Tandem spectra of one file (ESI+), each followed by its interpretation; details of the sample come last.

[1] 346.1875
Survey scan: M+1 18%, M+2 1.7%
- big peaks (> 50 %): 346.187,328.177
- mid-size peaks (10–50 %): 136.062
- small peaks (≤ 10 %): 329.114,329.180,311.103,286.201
Mass differences fit H2O to 328.177. Small ions: 136.062 C5H6N5+. Often a marker: 136.062 (protonated adenine); isomers are possible. Ranked ion formulas (unconfirmed): C17H24N5O3+, score 0.38. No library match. Observed at 183 s. Collision energy 30.

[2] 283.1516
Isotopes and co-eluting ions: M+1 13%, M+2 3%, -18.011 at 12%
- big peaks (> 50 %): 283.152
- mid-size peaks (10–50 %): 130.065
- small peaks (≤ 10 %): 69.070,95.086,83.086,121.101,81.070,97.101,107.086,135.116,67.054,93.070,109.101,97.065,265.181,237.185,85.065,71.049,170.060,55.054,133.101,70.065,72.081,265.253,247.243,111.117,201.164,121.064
Small ions: 133.101 C10H13+, 130.065 C9H8N+, 121.101 C9H13+, 111.117 C8H15+, 109.101 C8H13+, 107.086 C8H11+, 97.101 C7H13+, 97.065 C6H9O+, 95.086 C7H11+, 93.070 C7H9+, 85.065 C5H9O+, 83.086 C6H11+, 81.070 C6H9+, 72.081 C4H10N+, 71.049 C4H7O+, 70.065 C4H8N+, 69.070 C5H9+, 67.054 C5H7+, 55.054 C4H7+. Often a marker: 130.065 (indole methylene); isomers are possible. No formula scored well. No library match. Observed at 183 s. Collision energy 30.

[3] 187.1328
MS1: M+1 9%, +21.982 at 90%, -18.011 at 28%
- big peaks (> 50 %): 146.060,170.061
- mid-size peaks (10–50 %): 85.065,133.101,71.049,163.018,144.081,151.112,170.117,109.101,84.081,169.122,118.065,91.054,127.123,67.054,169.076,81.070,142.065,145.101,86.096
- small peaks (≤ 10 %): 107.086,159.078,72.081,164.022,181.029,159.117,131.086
Mass differences fit H2O to 169.122, 2 H2O to 151.112, 3 H2O to 133.101. Small ions: 169.122 C10H17O2+, 127.123 C7H15N2+, 109.101 C8H13+, 85.065 C5H9O+, 81.070 C6H9+, 71.049 C4H7O+, 67.054 C5H7+. No formula scored well. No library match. Observed at 183 s. Collision energy 30.

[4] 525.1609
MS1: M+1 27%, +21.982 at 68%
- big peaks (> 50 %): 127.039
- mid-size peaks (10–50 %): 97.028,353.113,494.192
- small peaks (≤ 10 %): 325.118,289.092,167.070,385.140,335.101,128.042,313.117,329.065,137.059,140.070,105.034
Ion C24H29O13+, likely [M+H]+ of C24H28O13; structure open. Observed at 184 s. Collision energy 30.
Ranked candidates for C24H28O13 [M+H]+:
- Cc1occc(=O)c1OC1OC(COC2OCC(O)(COC(=O)c3ccccc3)C2O)C(O)C(O)C1O (in silico), p=0.10
- Cc1occc(=O)c1OC1OC(CO)C(O)C(O)C1OC1OCC(O)(COC(=O)c2ccccc2)C1O (in silico), p=0.04
- other, p=0.86
Annotated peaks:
- 97.028 C5H5O2+
- 127.039 C6H7O3+
- 167.070 C9H11O3+
- 289.092 C12H17O8+

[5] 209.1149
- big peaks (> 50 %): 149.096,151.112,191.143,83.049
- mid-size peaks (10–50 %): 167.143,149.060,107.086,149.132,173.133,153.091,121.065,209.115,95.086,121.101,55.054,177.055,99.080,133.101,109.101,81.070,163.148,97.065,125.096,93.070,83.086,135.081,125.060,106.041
Ion C10H18NaO3+, likely [M+Na]+ of C10H18O3; structure open. The spectrum may be mixed. Observed at 184 s. Collision energy 30.
Annotated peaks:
- 55.054 C4H7+
- 81.070 C6H9+
- 83.049 C5H7O+
- 83.086 C6H11+
- 93.070 C7H9+
- 95.086 C7H11+
- 97.065 C6H9O+
- 99.080 C6H11O+
- 107.086 C8H11+
- 109.101 C8H13+
- 121.065 C8H9O+ loss of C2H9NaO2
- 121.101 C9H13+ loss of CH5NaO3
- 125.060 C7H9O2+ loss of C3H9NaO
- 125.096 C8H13O+ loss of C2H5NaO2
- 133.101 C10H13+ loss of H5NaO3
- 135.081 C9H11O+ loss of CH7NaO2
- 149.096 C10H13O+ loss of H5NaO2
- 151.112 C10H15O+ loss of H3NaO2
- 153.091 C9H13O2+ loss of CH5NaO
- 209.115 C10H18NaO3+ precursor

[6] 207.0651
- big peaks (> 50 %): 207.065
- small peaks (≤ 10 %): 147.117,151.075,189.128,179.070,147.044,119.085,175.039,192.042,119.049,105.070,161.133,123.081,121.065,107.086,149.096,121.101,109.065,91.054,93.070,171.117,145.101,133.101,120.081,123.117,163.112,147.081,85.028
Mass differences fit CO to 179.070, CH4O to 175.039, C2H4O2 to 147.044. Small ions: 151.075 C9H11O2+, 121.065 C8H9O+, 119.085 C9H11+, 109.065 C7H9O+, 105.070 C8H9+, 93.070 C7H9+, 91.054 C7H7+, 85.028 C4H5O2+. Often a marker: 91.054 (benzyl or tropylium); isomers are possible. No formula scored well. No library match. The spectrum may be mixed. Observed at 184 s. Collision energy 30.

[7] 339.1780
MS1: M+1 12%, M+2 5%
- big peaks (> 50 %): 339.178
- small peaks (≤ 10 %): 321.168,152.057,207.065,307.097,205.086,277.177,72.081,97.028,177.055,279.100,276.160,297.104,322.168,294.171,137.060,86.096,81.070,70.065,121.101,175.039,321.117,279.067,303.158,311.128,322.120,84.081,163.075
Mass differences fit H2O to 321.168, 2 H2O to 303.158. Small ions: 137.060 C8H9O2+, 121.101 C9H13+, 97.028 C5H5O2+, 86.096 C5H12N+, 84.081 C5H10N+, 81.070 C6H9+, 72.081 C4H10N+, 70.065 C4H8N+. No formula scored well. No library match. Observed at 185 s. Collision energy 30.

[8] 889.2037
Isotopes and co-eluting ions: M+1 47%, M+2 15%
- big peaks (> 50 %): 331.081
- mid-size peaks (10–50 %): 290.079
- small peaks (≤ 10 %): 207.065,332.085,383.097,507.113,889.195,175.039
[M+H]+ of C40H40O23; a weak lead is Tricin 7-[sinapoyl-(->2)-glucuronyl-(1->2)-glucuronide], COc1cc(C=CC(=O)OC2C(OC3C(Oc4cc(O)c5c(=O)cc(-c6cc(OC)c(O)c(OC)c6)oc5c4)OC(C(=O)O)C(O)C3O)OC(C(=O)O)C(O)C2O)cc(OC)c1O or something close to it. Class: Flavonoids. Observed at 185 s. Collision energy 30.
Ranked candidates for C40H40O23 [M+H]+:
- Tricin 7-[sinapoyl-(->2)-glucuronyl-(1->2)-glucuronide], COc1cc(C=CC(=O)OC2C(OC3C(Oc4cc(O)c5c(=O)cc(-c6cc(OC)c(O)c(OC)c6)oc5c4)OC(C(=O)O)C(O)C3O)OC(C(=O)O)C(O)C2O)cc(OC)c1O, p=0.63
- other, p=0.37
Annotated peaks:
- 207.065 C11H11O4+
- 290.079 C15H14O6+•
- 331.081 C17H15O7+
- 383.097 C17H19O10+
- 889.195 C40H41O23+ precursor

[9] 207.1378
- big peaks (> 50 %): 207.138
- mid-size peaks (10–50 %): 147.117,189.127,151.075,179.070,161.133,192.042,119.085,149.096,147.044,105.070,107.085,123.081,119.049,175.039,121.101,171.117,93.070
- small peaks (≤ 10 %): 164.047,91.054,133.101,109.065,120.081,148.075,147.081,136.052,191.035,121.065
Mass differences fit H2O to 189.127, CH2O2 to 161.133, C4H8 to 151.075, C2H4O2 to 147.117. Ranked ion formulas (unconfirmed): C13H19O2+, score 0.94. Assuming C13H19O2+: peaks explained: 189.127 C13H17O+, 171.117 C13H15+, 161.133 C12H17+, 151.075 C9H11O2+, 149.096 C10H13O+, 147.117 C11H15+, 147.081 C10H11O+, 133.101 C10H13+, 123.081 C8H11O+, 121.101 C9H13+, 121.065 C8H9O+, 119.085 C9H11+, 119.049 C8H7O+, 109.065 C7H9O+, 107.085 C8H11+, 105.070 C8H9+, 93.070 C7H9+, 91.054 C7H7+. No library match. The spectrum may be mixed. Observed at 185 s. Collision energy 30.

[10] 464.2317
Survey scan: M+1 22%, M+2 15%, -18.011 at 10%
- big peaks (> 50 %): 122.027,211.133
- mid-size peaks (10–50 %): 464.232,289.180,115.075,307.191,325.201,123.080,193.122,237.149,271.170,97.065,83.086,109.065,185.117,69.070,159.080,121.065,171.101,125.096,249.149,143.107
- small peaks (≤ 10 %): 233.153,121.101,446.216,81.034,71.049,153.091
Ion C21H38NO8S+, likely [M+H]+ of C21H37NO8S; structure open. Observed at 186 s. Collision energy 30.
Annotated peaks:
- 69.070 C5H9+
- 71.049 C4H7O+
- 81.034 C5H5O+
- 83.086 C6H11+
- 97.065 C6H9O+
- 109.065 C7H9O+
- 115.075 C6H11O2+
- 121.065 C8H9O+
- 121.101 C9H13+
- 122.027 C3H8NO2S+
- 123.080 C8H11O+
- 125.096 C8H13O+
- 143.107 C8H15O2+
- 153.091 C9H13O2+
- 159.080 C11H11O+
- 171.101 C9H15O3+
- 185.117 C10H17O3+
- 193.122 C12H17O2+
- 211.133 C12H19O3+
- 233.153 C15H21O2+
- 237.149 C14H21O3+
- 249.149 C15H21O3+
- 271.170 C18H23O2+
- 289.180 C18H25O3+
- 307.191 C18H27O4+
- 325.201 C18H29O5+
- 464.232 C21H38NO8S+ precursor

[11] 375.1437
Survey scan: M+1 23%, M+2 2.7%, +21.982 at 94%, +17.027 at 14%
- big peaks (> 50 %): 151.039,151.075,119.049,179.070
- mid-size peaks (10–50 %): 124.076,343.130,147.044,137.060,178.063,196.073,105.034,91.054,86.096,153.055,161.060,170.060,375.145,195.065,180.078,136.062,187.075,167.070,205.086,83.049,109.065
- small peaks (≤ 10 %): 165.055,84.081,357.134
Small ions: 167.070 C9H11O3+, 153.055 C8H9O3+, 137.060 C8H9O2+, 136.062 C5H6N5+, 124.076 C7H10NO+, 109.065 C7H9O+, 91.054 C7H7+, 86.096 C5H12N+, 84.081 C5H10N+, 83.049 C5H7O+. Often a marker: 91.054 (benzyl or tropylium), 86.096 (leucine or isoleucine immonium); isomers are possible. No formula scored well. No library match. Observed at 186 s. Collision energy 30.

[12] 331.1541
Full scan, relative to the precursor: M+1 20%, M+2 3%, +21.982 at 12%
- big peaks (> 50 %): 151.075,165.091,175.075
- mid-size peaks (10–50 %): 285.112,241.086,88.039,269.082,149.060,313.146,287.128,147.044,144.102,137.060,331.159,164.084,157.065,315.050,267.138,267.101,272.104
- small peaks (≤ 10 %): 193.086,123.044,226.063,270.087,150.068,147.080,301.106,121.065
Ion C19H23O5+, likely [M+H]+ of C19H22O5; structure open. Observed at 187 s. Collision energy 30.
Annotated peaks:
- 121.065 C8H9O+
- 123.044 C7H7O2+
- 137.060 C8H9O2+
- 147.044 C9H7O2+
- 147.080 C10H11O+
- 149.060 C9H9O2+
- 151.075 C9H11O2+
- 157.065 C11H9O+
- 164.084 C10H12O2+•
- 165.091 C10H13O2+
- 175.075 C11H11O2+
- 193.086 C11H13O3+
- 241.086 C15H13O3+ loss of C4H10O2
- 267.101 C17H15O3+ loss of C2H8O2
- 267.138 C18H19O2+ loss of CH2O2 + H2O
- 269.082 C16H13O4+ loss of C3H10O
- 272.104 C16H16O4+•
- 285.112 C17H17O4+ loss of C2H6O
- 287.128 C17H19O4+ loss of C2H4O
- 301.106 C17H17O5+ loss of C2H6

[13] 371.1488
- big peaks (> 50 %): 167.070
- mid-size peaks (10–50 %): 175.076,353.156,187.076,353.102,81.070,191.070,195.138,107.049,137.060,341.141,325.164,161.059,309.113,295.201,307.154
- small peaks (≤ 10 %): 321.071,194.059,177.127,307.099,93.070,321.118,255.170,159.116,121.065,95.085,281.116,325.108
Ion formula probably C21H23O6+. The spectrum may be mixed. Observed at 187 s. Collision energy 30.
Annotated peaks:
- 81.070 C6H9+
- 93.070 C7H9+
- 95.085 C7H11+
- 107.049 C7H7O+
- 121.065 C8H9O+
- 137.060 C8H9O2+
- 159.116 C12H15+
- 161.059 C10H9O2+
- 167.070 C9H11O3+
- 175.076 C11H11O2+
- 177.127 C12H17O+
- 187.076 C12H11O2+
- 191.070 C11H11O3+
- 281.116 C18H17O3+ loss of C3H6O3
- 325.108 C19H17O5+ loss of C2H6O

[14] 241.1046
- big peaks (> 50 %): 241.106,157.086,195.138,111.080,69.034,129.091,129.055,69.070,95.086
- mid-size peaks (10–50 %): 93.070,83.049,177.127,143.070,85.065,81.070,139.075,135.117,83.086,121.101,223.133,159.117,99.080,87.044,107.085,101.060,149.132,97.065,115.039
Small ions: 157.086 C8H13O3+, 143.070 C7H11O3+, 129.091 C7H13O2+, 129.055 C6H9O3+, 115.039 C5H7O3+, 111.080 C7H11O+, 101.060 C5H9O2+, 99.080 C6H11O+, 97.065 C6H9O+, 95.086 C7H11+, 87.044 C4H7O2+, 85.065 C5H9O+, 83.086 C6H11+, 83.049 C5H7O+, 81.070 C6H9+, 69.070 C5H9+, 69.034 C4H5O+. No formula scored well. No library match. The spectrum may be mixed. Observed at 188 s. Collision energy 30.

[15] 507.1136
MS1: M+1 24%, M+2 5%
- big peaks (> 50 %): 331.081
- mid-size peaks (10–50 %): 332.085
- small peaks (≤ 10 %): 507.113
Ion C23H23O13+, likely [M+H]+ of C23H22O13; structure open. Observed at 188 s. Collision energy 30.
Ranked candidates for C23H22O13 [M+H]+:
- 7-GlcA tricin, COc1cc(-c2cc(=O)c3c(O)cc(OC4OC(C(=O)O)C(O)C(O)C4O)cc3o2)cc(OC)c1O, p=0.13
- other, p=0.87
Annotated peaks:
- 331.081 C17H15O7+
- 507.113 C23H23O13+ precursor

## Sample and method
Organism: Medicago sativa (alfalfa silage)
Acquired on: Thermo Orbitrap Exploris 120
Treatment: no inoculation (water spray control)
Method: positive mode
Material: alfalfa silage
Sample metadata: chromatography: Reversed phase; Phenomenex Kinetex HILIC (50 x 2.1 mm, 2.6 μm); factor: No inoculation; sample source: CK Silage
Dataset: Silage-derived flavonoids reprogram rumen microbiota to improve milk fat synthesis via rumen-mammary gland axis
